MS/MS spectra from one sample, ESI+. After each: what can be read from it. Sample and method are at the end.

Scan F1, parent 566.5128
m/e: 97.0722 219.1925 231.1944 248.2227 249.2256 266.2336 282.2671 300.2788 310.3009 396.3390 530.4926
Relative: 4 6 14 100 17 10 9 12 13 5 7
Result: Formula candidates: C35H68NO4+, score 0.61. Top candidate: [M+H]+ of C35H67NO4. Assuming C35H68NO4+: main product ions: 530.4926 C35H64NO2+, 248.2227 C13H30NO3+, 231.1944 C13H27O3+. Eluted at 460 s.

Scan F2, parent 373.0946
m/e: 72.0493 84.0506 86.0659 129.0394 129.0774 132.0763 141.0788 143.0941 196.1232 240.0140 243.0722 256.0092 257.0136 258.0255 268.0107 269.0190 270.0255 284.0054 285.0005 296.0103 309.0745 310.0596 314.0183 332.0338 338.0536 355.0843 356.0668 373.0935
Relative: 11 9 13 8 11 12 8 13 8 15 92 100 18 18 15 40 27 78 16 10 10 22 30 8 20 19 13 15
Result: Losses from the precursor: NH3 to 356.0668, H2O to 355.0843. Eluted at 156 s.

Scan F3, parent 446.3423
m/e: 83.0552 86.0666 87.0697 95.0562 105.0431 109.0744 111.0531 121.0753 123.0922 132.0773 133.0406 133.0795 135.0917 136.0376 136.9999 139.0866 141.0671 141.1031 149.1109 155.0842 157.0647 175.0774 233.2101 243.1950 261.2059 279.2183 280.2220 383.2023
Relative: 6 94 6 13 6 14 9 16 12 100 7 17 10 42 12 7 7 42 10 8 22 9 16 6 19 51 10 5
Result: Fragments with one fitting formula: 139.0866 C7H11N2O+, 135.0917 C8H11N2+, 123.0922 C7H11N2+, 121.0753 C7H9N2+. Eluted at 254 s.

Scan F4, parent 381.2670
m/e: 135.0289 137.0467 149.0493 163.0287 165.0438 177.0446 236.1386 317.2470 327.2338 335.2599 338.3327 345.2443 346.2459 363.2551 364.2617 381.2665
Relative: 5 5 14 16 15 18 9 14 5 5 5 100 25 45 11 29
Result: Losses from the precursor: H2O to 363.2551, 2 H2O to 345.2443. Formula candidates: C21H38N2O2P+, score 0.15. Eluted at 326 s.

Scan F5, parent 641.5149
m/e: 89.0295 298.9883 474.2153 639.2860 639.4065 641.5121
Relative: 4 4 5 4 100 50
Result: Ion formula probably C39H70NaO5+. This scan alone may not settle the call. Some main peaks are unassigned, so the spectrum may be mixed. Eluted at 528 s.

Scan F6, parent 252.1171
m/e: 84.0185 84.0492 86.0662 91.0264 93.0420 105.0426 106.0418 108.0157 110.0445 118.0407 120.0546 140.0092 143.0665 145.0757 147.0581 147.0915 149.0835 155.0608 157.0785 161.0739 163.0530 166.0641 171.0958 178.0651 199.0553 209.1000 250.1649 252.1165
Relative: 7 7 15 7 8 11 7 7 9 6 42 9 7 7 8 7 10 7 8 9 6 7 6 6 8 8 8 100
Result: Fragments with one fitting formula: 147.0915 C9H11N2+, 145.0757 C9H9N2+. Eluted at 155 s.

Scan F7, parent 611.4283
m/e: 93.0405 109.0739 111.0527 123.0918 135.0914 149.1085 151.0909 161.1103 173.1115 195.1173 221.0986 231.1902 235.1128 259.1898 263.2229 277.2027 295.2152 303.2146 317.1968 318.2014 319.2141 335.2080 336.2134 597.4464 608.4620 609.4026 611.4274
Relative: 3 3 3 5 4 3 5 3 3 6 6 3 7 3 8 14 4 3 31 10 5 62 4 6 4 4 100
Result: Fragments with one fitting formula: 135.0914 C8H11N2+, 123.0918 C7H11N2+. Eluted at 400 s.

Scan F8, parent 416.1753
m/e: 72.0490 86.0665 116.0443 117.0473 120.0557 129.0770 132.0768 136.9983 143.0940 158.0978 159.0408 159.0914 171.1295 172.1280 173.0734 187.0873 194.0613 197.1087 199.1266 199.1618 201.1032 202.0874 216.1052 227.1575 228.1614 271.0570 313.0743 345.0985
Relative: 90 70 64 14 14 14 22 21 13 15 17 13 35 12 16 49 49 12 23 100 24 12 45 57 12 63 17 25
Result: Fragments with one fitting formula: 159.0914 C10H11N2+. Eluted at 162 s.

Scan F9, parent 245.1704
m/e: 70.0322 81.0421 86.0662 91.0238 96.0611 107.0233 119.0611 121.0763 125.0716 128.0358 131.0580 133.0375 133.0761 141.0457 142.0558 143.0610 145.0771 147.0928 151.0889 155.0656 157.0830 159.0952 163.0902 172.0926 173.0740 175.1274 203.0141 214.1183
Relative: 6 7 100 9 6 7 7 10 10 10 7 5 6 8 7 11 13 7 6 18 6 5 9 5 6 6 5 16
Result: No annotation. Eluted at 181 s.

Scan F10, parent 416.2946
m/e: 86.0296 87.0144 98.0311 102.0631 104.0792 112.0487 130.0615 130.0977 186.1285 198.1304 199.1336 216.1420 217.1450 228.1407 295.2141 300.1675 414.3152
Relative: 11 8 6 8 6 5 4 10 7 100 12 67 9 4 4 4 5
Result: Formula candidates: C21H42N3O3S+, score 0.12. Eluted at 223 s.

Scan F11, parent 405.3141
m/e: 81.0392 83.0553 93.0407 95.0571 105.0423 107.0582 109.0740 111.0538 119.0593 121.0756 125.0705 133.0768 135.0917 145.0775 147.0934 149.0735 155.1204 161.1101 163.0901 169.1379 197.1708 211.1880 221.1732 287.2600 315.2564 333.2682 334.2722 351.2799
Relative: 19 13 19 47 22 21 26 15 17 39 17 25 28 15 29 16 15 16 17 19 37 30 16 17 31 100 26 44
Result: Fragments with one fitting formula: 135.0917 C8H11N2+, 121.0756 C7H9N2+. Eluted at 258 s.

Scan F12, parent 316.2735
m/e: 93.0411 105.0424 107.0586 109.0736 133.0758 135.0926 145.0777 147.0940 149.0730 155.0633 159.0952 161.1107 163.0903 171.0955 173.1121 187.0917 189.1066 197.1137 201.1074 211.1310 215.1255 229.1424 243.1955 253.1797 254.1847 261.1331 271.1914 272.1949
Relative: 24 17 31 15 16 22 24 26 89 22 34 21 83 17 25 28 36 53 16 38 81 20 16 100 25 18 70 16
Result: Fragments with one fitting formula: 133.0758 C8H9N2+. Eluted at 287 s.

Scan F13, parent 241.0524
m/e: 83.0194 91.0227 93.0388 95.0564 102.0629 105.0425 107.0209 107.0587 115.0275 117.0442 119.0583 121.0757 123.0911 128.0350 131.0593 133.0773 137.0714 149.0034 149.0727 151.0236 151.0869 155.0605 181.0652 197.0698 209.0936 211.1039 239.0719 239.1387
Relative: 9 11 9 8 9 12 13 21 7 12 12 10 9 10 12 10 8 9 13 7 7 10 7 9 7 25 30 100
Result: Not annotated. Eluted at 179 s.

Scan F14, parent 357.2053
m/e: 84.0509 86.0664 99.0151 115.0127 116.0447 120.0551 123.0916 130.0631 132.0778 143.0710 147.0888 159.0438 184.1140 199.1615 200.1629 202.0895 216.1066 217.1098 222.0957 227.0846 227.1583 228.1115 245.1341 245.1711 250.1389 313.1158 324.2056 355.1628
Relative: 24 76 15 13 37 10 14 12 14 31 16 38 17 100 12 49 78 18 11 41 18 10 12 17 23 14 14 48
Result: Fragments with one fitting formula: 143.0710 C7H11O3+, 123.0916 C7H11N2+, 120.0551 C6H6N3+. Eluted at 183 s.

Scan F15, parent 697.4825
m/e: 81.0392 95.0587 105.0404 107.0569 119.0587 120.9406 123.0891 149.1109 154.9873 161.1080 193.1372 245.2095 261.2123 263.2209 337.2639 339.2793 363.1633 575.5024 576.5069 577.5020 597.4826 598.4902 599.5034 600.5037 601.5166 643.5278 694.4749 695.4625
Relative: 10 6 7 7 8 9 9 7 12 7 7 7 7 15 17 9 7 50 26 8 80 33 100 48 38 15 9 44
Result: Ion C39H70O8P+, likely [M+H]+ of C39H69O8P; structure open. Eluted at 458 s.

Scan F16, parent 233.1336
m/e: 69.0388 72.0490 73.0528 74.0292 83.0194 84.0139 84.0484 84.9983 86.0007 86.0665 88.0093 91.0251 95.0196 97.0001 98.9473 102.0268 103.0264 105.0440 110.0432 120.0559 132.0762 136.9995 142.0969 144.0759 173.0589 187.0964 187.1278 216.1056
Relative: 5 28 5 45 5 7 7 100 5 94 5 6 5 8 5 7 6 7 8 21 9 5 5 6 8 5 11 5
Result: Losses from the precursor: CH2O2 to 187.1278. Eluted at 38 s.

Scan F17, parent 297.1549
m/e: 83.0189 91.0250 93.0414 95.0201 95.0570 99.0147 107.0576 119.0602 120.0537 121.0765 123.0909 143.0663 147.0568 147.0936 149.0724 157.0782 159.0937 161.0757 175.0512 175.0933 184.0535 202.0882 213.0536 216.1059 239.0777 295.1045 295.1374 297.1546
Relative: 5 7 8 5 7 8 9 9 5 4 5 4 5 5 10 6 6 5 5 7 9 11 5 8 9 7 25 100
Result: Fragments with one fitting formula: 123.0909 C7H11N2+, 121.0765 C7H9N2+, 119.0602 C7H7N2+. Eluted at 178 s.

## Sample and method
Organism: Ramaria stricta
MS platform: impact HD
Extract: methanol
Material: mushroom fruiting body tissue
Setting: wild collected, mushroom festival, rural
Data set: Mount Pisgah Mushrooms 2019 Samples
Repository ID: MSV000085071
